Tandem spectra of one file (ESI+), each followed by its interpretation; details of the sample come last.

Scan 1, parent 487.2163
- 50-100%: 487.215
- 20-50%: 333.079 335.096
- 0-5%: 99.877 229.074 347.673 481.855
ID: Best ion formula, uncertain: C21H36NaO11+. Likely class: Fatty Acyls. RT 146 s.
Candidates for C21H36O11 [M+Na]+, with the chance of each: C=CC(C)(CCC=C(C)CO)OC1OC(COC2OCC(O)C(O)C2O)C(O)C(O)C1O: 22% | C=CC(C)(CCC=C(C)CO)OC1OC(COC2OCC(O)(CO)C2O)C(O)C(O)C1O: 8% | something else: 70%
Fragment ions: 333.079 C11H18NaO10+ (C10H18O lost) | 335.096 C11H20NaO10+ (C10H16O lost) | 487.215 C21H36NaO11+ (precursor)

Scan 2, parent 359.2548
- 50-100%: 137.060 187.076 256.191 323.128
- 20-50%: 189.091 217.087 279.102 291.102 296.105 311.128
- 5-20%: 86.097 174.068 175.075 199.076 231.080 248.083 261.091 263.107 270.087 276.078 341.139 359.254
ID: Small ions: 86.097 C5H12N+. Candidate ion formulas, none certain: C18H35N2O5+ (score 0.15, explains 43%). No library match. RT 157 s.

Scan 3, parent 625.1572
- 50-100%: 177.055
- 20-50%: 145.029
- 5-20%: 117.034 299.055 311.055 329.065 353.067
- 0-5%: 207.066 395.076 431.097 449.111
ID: Tentatively COc1cc(C=CC(=O)OC2C(c3c(O)cc4oc(-c5ccc(O)c(O)c5)cc(=O)c4c3O)OC(CO)C(O)C2O)ccc1O or a related isomer (C31H28O14, [M+H]+). Likely class: Flavonoids. RT 181 s.
Candidates for C31H28O14 [M+H]+, with the chance of each: COc1cc(C=CC(=O)OC2C(c3c(O)cc4oc(-c5ccc(O)c(O)c5)cc(=O)c4c3O)OC(CO)C(O)C2O)ccc1O: 22% | 2''-O-Feruloylorientin, COc1cc(C=CC(=O)OC2C(c3c(O)cc(O)c4c(=O)cc(-c5ccc(O)c(O)c5)oc34)OC(CO)C(O)C2O)ccc1O: 4% | COc1cc(C=CC(=O)OCC2OC(c3c(O)cc4oc(-c5ccc(O)c(O)c5)cc(=O)c4c3O)C(O)C(O)C2O)ccc1O: 4% | something else: 70%
Fragment ions: 117.034 C8H5O+ | 145.029 C9H5O2+ | 177.055 C10H9O3+ | 299.055 C16H11O6+ | 311.055 C17H11O6+ | 329.065 C17H13O7+ | 353.067 C19H13O7+ | 395.076 C21H15O8+

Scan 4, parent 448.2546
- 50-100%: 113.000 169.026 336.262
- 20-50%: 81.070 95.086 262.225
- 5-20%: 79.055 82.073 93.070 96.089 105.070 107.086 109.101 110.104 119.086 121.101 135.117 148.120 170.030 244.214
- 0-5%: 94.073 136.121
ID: Best ion formula, uncertain: C22H40O7P+. The selected precursor is its M+1 isotope peak. RT 304 s.

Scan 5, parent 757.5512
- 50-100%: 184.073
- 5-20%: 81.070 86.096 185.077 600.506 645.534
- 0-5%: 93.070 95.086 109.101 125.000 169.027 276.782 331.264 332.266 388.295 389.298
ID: Small ions: 86.096 C5H12N+, 81.070 C6H9+. Candidate ion formulas, none certain: C41H78N2O8P+ (score 0.37, explains 90%). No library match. RT 360 s.

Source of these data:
Source: Cucumis melo
Instrument: Q Exactive
Sample: treatment: Pseudomonas 1606 and 3610 together; material: stem 1
Title: bacterized plants
